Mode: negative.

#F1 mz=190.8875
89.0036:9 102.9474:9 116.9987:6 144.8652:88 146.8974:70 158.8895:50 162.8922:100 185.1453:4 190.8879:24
Reads as inorganic or metal-containing ion. The spectrum may be mixed. It comes off at 1651 s. Energy setting: 21.5.

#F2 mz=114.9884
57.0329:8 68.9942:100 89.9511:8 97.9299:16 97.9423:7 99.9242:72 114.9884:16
Reads as inorganic or metal-containing ion. A better scan would help confirm this. The spectrum may be mixed. It comes off at 1651 s. Energy setting: 21.5.

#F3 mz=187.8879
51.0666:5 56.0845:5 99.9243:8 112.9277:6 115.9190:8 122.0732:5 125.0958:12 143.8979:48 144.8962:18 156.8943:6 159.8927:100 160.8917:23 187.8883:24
Reads as inorganic or metal-containing ion. It comes off at 1651 s. Energy setting: 21.5.

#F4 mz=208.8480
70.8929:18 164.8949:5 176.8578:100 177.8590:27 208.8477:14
Reads as inorganic or metal-containing ion. It comes off at 1651 s. Energy setting: 21.5.

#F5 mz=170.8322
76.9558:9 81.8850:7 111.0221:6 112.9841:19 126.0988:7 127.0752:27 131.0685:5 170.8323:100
Reads as inorganic or metal-containing ion. The spectrum may be mixed. It comes off at 1650 s. Energy setting: 21.5.

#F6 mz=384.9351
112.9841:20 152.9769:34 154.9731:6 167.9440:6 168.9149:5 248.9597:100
Reads as inorganic or metal-containing ion. It comes off at 1651 s. Energy setting: 21.5.

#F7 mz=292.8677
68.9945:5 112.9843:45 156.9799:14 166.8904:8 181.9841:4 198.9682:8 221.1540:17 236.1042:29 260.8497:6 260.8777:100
Reads as inorganic or metal-containing ion. The spectrum may be mixed. It comes off at 1651 s. Energy setting: 21.5.

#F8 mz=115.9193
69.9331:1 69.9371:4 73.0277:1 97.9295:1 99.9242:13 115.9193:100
Reads as inorganic or metal-containing ion. A better scan would help confirm this. It comes off at 1652 s. Energy setting: 21.5.

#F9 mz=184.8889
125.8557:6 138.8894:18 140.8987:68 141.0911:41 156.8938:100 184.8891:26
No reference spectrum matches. No confident formula. Losses from the precursor: CO to 156.8938, CO2 to 140.8987. The spectrum may be mixed. It comes off at 1651 s. Energy setting: 21.5.

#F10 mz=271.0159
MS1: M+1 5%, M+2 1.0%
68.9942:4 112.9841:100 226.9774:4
Reads as inorganic or metal-containing ion. It comes off at 1652 s. Energy setting: 21.5.

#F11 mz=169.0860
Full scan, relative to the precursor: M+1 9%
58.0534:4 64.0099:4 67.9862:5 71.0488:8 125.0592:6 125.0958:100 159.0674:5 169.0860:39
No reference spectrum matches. No confident formula. Losses from the precursor: CO2 to 125.0958. It comes off at 1650 s. Energy setting: 21.5.

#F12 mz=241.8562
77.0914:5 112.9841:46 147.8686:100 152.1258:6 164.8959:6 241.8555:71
Reads as inorganic or metal-containing ion. A better scan would help confirm this. It comes off at 1651 s. Energy setting: 21.5.

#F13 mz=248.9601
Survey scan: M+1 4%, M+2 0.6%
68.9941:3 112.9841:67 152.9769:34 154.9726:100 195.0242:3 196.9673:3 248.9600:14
Reads as inorganic or metal-containing ion. It comes off at 1652 s. Energy setting: 21.5.

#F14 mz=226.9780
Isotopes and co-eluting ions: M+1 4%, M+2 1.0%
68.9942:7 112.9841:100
Reads as inorganic or metal-containing ion. A better scan would help confirm this. It comes off at 1652 s. Energy setting: 21.5.

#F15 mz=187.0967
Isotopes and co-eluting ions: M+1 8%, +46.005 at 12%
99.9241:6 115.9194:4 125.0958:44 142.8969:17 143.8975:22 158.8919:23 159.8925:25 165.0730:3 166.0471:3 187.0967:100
Reads as inorganic or metal-containing ion. A better scan would help confirm this. It comes off at 1650 s. Energy setting: 21.5.

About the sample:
Source: Solanum lycopersicum
Acquired on: Thermo Q Exactive Plus Orbitrap
Study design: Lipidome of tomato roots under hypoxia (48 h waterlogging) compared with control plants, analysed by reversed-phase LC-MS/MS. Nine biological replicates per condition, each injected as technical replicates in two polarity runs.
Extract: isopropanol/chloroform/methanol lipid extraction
Treatment: hypoxia (48 h waterlogging)
Material: roots
Method: C30 reversed phase, negative mode
Strain: Moneymaker
Dataset: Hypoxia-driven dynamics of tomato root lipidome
